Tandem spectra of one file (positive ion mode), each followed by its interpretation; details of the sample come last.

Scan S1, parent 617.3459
'519.377' '100' (C30H51N2O5+ (H2O4S lost)) / '615.318' '38' / '537.386' '29' (C30H53N2O6+ (SO3 lost)) / '520.385' '27' / '501.365' '17' / '483.360' '16' / '129.105' '14' / '159.090' '14' (C10H11N2+) / '617.343' '13' (precursor) / '538.396' '13'
Assignment: Ion C30H53N2O9S+, likely [M+H]+ of C30H52N2O9S; structure open. Likely class: Steroids and steroid derivatives. A better scan would help confirm this. Confidence 0.83. Retention 4.3 min.

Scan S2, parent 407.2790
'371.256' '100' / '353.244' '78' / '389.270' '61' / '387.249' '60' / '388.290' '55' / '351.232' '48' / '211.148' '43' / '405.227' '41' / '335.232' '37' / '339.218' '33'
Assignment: The ion is C24H39O5+. Retention 4.3 min.

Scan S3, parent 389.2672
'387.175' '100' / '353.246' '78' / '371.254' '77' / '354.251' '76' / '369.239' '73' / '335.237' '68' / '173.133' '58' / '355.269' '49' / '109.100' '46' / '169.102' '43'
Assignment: Precursor loses 2 H2O to 353.246, 3 H2O to 335.237. Fragments with one fitting formula: 173.133 C13H17+. No confident formula. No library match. Retention 4.3 min.

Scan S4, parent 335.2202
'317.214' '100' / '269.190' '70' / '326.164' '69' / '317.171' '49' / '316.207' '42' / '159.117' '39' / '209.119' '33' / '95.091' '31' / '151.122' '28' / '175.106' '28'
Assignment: Ion formula probably C20H31O4+. Much of the strong signal is not assigned to this ion. Retention 4.3 min.

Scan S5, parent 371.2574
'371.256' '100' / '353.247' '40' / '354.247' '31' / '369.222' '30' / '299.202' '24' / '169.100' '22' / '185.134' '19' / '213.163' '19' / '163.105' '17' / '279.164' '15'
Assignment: The ion is C24H35O3+. May be an in-source fragment. Retention 4.4 min.

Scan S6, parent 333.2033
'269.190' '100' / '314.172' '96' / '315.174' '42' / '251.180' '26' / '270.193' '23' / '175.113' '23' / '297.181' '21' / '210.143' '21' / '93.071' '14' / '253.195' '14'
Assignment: The ion is C20H29O4+. A better scan would help confirm this. Retention 4.4 min.

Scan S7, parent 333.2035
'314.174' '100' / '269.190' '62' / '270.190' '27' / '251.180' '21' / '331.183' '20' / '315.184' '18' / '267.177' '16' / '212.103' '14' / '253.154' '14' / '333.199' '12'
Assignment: The ion is C20H29O4+. A better scan would help confirm this. Retention 4.4 min.

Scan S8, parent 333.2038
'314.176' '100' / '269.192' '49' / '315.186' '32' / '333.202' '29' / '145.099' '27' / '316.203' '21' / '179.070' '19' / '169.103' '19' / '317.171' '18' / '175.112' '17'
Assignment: The ion is C20H29O4+. A better scan would help confirm this. Much of the strong signal is not assigned to this ion. Retention 4.4 min.

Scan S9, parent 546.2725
'412.287' '100' / '430.292' '72' / '448.303' '43' (C26H42NO5+ (H2O4S lost)) / '413.284' '32' / '337.258' '29' (C17H37O6+) / '431.300' '23' (C23H43O7+ (C3HNO2S lost)) / '209.131' '15' (C16H17+) / '449.302' '13' / '543.258' '13' / '319.241' '11' (C24H31+)
Assignment: Ion C26H44NO9S+, likely [M+H]+ of C26H43NO9S; structure open. Likely class: Steroids and steroid derivatives. Confidence 0.80. Retention 4.5 min.
Chance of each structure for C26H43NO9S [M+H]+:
- CC(CCC(=O)NCC(=O)O)C1CCC2C3C(O)CC4CC(OS(=O)(=O)O)CCC4(C)C3CC(O)C12C (0.20)
- CC(CCC(=O)NCC(=O)O)C1CCC2C3C(OS(=O)(=O)O)CC4CC(O)CCC4(C)C3CC(O)C12C (0.18)
- Cholane glycine derivative, CC(CCC(=O)NCC(=O)O)C1CCC2C3C(O)CC4CC(O)CCC4(C)C3CC(OS(=O)(=O)O)C12C (0.04)
- something else (0.58)

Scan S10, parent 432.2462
'432.244' '100' (precursor) / '335.193' '22' (C16H28N2NaO4+ (C5H7NO lost)) / '289.188' '16' (C15H26N2NaO2+ (C6H9NO3 lost)) / '430.319' '7' / '243.131' '6' / '173.097' '6' / '304.120' '5' / '412.279' '5' / '236.121' '5' / '315.192' '5'
Assignment: Ion C21H35N3NaO5+, likely [M+Na]+ of C21H35N3O5; structure open. Another ion of the same compound would help confirm this. Confidence 0.81. Retention 4.5 min.

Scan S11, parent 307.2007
'182.118' '100' (C10H16NO2+ (C7H11NO lost)) / '307.202' '82' (precursor) / '122.097' '42' / '164.107' '23' (C10H14NO+ (C7H13NO2 lost)) / '289.184' '13' / '180.101' '12' (C10H14NO2+ (C7H13NO lost)) / '183.117' '9' (C14H15+ (C3H12N2O3 lost)) / '247.185' '9' / '83.086' '7' (C6H11+) / '247.159' '7'
Assignment: Ion C17H27N2O3+, likely [M+H]+ of C17H26N2O3; structure open. A better scan would help confirm this. Confidence 0.75. Retention 4.5 min.

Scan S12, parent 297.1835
'297.182' '100' (precursor) / '209.131' '79' (C16H17+ (C4H8O2 lost)) / '251.178' '64' (C19H23+ (CH2O2 lost)) / '252.179' '26' / '173.131' '15' (C13H17+ (C7H8O2 lost)) / '210.130' '14' / '147.113' '13' / '165.068' '9' (C13H9+ (C7H16O2 lost)) / '167.083' '9' / '179.088' '9'
Assignment: Ion formula probably C20H25O2+. Confidence 0.90. Retention 4.5 min.
Chance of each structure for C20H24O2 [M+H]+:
- 3-[3,5-di(propan-2-yl)phenyl]-4-methylbenzoic acid, Cc1ccc(C(=O)O)cc1-c1cc(C(C)C)cc(C(C)C)c1 (0.07)
- CC(C)c1ccc2c(c1)CCC1C3=C(CCC21C)C(=O)OC3 (0.03)
- something else (0.90)

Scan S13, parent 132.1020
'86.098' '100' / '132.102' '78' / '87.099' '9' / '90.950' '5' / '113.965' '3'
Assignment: The ion is C6H14NO2+. A better scan would help confirm this. Retention 4.5 min.

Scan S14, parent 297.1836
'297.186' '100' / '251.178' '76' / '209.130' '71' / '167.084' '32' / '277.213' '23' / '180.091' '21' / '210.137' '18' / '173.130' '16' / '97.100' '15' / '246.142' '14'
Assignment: Ion formula probably C20H25O2+. Much of the strong signal is not assigned to this ion. Retention 4.5 min.

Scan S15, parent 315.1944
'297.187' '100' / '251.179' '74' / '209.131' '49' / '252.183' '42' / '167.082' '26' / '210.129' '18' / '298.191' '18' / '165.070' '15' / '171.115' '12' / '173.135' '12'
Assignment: Ion C20H27O3+, likely [M+H]+ of C20H26O3; structure open. Retention 4.5 min.

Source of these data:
Sample origin: Mus musculus
MS platform: maXis
Preparation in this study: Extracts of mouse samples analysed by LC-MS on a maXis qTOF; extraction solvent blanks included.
Run details: genotype: Pigr knockout; model: STAM
Project: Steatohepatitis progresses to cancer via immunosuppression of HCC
